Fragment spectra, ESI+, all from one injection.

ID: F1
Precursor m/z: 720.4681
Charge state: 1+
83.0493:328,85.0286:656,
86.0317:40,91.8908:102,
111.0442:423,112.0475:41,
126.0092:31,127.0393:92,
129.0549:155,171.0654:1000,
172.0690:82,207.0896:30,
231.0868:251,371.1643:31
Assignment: Formula candidates: C40H66NO10+, score 0.68. Assuming C40H66NO10+: fragments: 231.0868 C10H15O6+, 171.0654 C8H11O4+, 129.0549 C6H9O3+, 127.0393 C6H7O3+, 111.0442 C6H7O2+, 85.0286 C4H5O2+, 83.0493 C5H7O+. Retention time: 5.7 min.

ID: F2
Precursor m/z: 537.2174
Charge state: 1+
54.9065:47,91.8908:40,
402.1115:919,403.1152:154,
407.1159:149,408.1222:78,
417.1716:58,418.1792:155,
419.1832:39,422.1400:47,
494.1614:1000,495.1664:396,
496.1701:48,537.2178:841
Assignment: Ion C31H31FN2NaO4+, likely [M+Na]+ of C31H31FN2O4; structure open. This ion alone may not settle the call. Retention time: 5.3 min.
Assigned peaks: m/z 408.1222 C24H19NNaO4+ (C7H12FN lost); m/z 422.1400 C27H20NO4+ (C4H11FNNa lost); m/z 494.1614 C28H24FN2NaO4+•; m/z 537.2178 C31H31FN2NaO4+ precursor

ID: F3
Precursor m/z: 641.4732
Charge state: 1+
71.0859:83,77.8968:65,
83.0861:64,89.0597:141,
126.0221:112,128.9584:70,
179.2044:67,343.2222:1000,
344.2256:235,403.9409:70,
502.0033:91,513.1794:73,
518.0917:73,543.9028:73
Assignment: By mass alone: 89.0597 C4H9O2+, 83.0861 C6H11+, 71.0859 C5H11+. Retention time: 5.6 min.

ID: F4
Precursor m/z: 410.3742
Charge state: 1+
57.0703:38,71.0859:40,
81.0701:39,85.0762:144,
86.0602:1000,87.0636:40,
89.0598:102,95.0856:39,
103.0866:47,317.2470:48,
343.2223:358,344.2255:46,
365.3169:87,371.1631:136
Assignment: By mass alone: 89.0598 C4H9O2+, 86.0602 C4H8NO+, 85.0762 C4H9N2+. Retention time: 5.7 min.

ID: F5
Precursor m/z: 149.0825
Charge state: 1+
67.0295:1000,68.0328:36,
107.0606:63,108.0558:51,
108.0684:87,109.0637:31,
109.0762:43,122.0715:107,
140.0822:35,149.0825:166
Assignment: Ion C7H9N4+, likely [M+H]+ of C7H8N4; structure open. Retention time: 7.5 min.
Assigned peaks: m/z 67.0295 C3H3N2+ (C4H6N2 lost); m/z 107.0606 C6H7N2+ (CH2N2 lost); m/z 108.0558 C5H6N3+ (C2H3N lost); m/z 109.0762 C6H9N2+ (CN2 lost); m/z 122.0715 C6H8N3+ (HCN lost); m/z 149.0825 C7H9N4+ precursor
Chance of each structure for C7H8N4 [M+H]+: (2,6-dimethylpyrimidin-4-yl)cyanamide, Cc1cc(NC#N)nc(C)n1 (23%); (4,6-Dimethylpyrimidin-2-yl)cyanamide, Cc1cc(C)nc(NC#N)n1 (14%); 5,7-dimethyl-[1,2,4]triazolo[1,5-a]pyrimidine, Cc1cc(C)n2ncnc2n1 (10%); other (53%)

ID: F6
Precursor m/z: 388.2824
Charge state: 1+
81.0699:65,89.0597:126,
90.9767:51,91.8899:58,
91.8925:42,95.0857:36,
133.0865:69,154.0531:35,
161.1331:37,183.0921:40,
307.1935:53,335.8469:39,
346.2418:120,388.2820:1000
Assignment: By mass alone: 161.1331 C12H17+, 133.0865 C6H13O3+, 95.0857 C7H11+, 89.0597 C4H9O2+, 81.0699 C6H9+. Commonly read as 133.0865 (polyethylene glycol unit), 89.0597 (polyethylene glycol unit), though other structures fit. Retention time: 6.1 min.

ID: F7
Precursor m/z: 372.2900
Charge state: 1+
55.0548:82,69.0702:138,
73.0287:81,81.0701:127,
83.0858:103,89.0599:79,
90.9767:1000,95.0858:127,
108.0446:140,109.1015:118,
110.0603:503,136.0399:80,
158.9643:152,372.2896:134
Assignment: Tentative composition C24H38NO2+. This ion alone may not settle the call. Retention time: 6.5 min.
Assigned peaks: m/z 55.0548 C4H7+; m/z 69.0702 C5H9+; m/z 73.0287 C3H5O2+; m/z 81.0701 C6H9+; m/z 83.0858 C6H11+; m/z 95.0858 C7H11+; m/z 108.0446 C6H6NO+; m/z 109.1015 C8H13+; m/z 110.0603 C6H8NO+; m/z 136.0399 C7H6NO2+; m/z 372.2896 C24H38NO2+ precursor

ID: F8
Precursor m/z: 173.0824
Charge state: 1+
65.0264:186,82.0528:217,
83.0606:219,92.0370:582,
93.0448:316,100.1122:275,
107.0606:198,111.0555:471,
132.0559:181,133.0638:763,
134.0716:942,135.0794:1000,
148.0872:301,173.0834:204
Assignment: Ion C9H9N4+, likely [M+H]+ of C9H8N4; structure open. This scan alone may not settle the call. Retention time: 7.5 min.
Assigned peaks: m/z 65.0264 C4H3N+•; m/z 92.0370 C5H4N2+•; m/z 93.0448 C5H5N2+ (C4H4N2 lost); m/z 107.0606 C6H7N2+ (C3H2N2 lost); m/z 132.0559 C7H6N3+ (C2H3N lost); m/z 133.0638 C7H7N3+•; m/z 134.0716 C7H8N3+ (C2HN lost); m/z 173.0834 C9H9N4+ precursor

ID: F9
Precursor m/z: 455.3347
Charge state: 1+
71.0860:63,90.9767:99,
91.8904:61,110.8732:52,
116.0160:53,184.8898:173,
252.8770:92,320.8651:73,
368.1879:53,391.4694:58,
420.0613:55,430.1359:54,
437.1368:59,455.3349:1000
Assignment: By mass alone: 71.0860 C5H11+. Retention time: 6.9 min.

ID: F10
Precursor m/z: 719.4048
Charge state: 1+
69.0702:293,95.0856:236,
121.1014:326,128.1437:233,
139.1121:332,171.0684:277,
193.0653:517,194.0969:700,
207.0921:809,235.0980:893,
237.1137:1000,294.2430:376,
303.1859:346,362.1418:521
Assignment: By mass alone: 139.1121 C9H15O+, 128.1437 C8H18N+, 121.1014 C9H13+, 95.0856 C7H11+, 69.0702 C5H9+. Retention time: 6.2 min.

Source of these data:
Organism or sample type: Homo sapiens
Instrument: Q Exactive
Study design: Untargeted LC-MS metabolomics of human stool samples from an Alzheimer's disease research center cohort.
Material: stool
Title: U19 Stanford ADRC Samples
